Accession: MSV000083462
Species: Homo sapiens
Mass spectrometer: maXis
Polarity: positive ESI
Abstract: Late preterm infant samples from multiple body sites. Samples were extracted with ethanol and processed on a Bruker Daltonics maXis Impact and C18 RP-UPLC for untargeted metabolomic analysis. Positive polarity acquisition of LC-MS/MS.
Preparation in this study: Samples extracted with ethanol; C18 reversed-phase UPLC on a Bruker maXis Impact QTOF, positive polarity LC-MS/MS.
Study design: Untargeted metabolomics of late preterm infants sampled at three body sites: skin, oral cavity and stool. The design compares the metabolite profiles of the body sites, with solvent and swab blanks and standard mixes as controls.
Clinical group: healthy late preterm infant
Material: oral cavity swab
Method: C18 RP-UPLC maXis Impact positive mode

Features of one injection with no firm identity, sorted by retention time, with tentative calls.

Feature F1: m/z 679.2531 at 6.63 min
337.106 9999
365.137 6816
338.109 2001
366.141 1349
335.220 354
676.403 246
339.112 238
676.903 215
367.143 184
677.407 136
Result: Tentative formulas, best first: C40H39O10+, score 0.13.

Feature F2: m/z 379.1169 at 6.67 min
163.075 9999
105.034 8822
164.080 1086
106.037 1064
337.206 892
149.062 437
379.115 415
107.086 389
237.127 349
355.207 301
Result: Ion C20H20NaO6+, likely [M+Na]+ of C20H20O6; structure open.
Annotated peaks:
  105.034 C7H5O+
  149.062 C9H9O2+
  379.115 C20H20NaO6+ precursor
Possible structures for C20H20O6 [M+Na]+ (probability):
  CC(COC(=O)C(C)OC(=O)c1ccccc1)OC(=O)c1ccccc1 (in silico) 0.06
  CC(COC(=O)c1ccccc1)OC(=O)C(C)OC(=O)c1ccccc1 (in silico) 0.04
  none of these 0.90

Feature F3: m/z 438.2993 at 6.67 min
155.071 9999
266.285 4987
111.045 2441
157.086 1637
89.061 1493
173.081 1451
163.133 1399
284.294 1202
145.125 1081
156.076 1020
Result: A weak lead: LPE O-16:1, C21H44NO6P, [M+H]+.
Annotated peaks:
  111.045 C6H7O2+
  145.125 C8H17O2+
  155.071 C8H11O3+
  157.086 C8H13O3+
  163.133 C8H19O3+
  266.285 C18H36N+
  284.294 C18H38NO+

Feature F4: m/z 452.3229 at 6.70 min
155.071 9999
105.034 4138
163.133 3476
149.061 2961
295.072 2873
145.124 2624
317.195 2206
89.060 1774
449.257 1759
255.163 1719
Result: [M+NH4]+ of C22H42O8; best candidate, uncertain: Bis[2-(2-butoxyethoxy)ethyl] hexandioate, CCCCOCCOCCOC(=O)CCCCC(=O)OCCOCCOCCCC.
Annotated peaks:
  89.060 C4H9O2+
  105.034 C7H5O+
  145.124 C8H17O2+
  149.061 C9H9O2+
  155.071 C8H11O3+
  163.133 C8H19O3+
Possible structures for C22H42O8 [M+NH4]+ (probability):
  Bis[2-(2-butoxyethoxy)ethyl] hexandioate, CCCCOCCOCCOC(=O)CCCCC(=O)OCCOCCOCCCC 0.64
  bis[2-[2-(2-methylpropoxy)ethoxy]ethyl] hexanedioate, CC(C)COCCOCCOC(=O)CCCCC(=O)OCCOCCOCC(C)C 0.05
  none of these 0.31

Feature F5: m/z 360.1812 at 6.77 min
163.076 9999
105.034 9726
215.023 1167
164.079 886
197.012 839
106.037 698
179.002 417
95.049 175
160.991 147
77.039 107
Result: [M+NH4]+ of C20H22O5; best candidate, uncertain: Di(propylene glycol) dibenzoate, CC(COCC(C)OC(=O)c1ccccc1)OC(=O)c1ccccc1. Likely class: Benzene and substituted derivatives.
Annotated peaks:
  105.034 C7H5O+
  163.076 C10H11O2+
Possible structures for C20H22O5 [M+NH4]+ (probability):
  Di(propylene glycol) dibenzoate, CC(COCC(C)OC(=O)c1ccccc1)OC(=O)c1ccccc1 0.62
  2-(2-benzoyloxypropoxy)propyl benzoate, CC(COC(=O)c1ccccc1)OCC(C)OC(=O)c1ccccc1 0.14
  2-(1-benzoyloxypropan-2-yloxy)propyl benzoate, CC(COC(=O)c1ccccc1)OC(C)COC(=O)c1ccccc1 0.06
  3-(3-benzoyloxypropoxy)propyl benzoate, O=C(OCCCOCCCOC(=O)c1ccccc1)c1ccccc1 0.04
  none of these 0.14

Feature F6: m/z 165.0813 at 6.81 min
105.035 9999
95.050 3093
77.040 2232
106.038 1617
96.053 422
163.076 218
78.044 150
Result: Ion formula probably C10H11O2+. The selected precursor is its M+2 isotope peak.

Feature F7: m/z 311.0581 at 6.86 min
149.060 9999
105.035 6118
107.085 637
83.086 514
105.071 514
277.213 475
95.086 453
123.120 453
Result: Tentative formulas, best first: C17H12ClN2O2+, score 0.37; C14H15O6S+, score 0.31; C8H16NaO11+, score 0.10. Low-mass fragments fit 83.086 C6H11+.

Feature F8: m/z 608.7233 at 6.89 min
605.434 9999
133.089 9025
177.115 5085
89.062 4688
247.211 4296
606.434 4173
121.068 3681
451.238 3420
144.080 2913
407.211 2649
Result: Low-mass fragments fit 89.062 C4H9O2+.
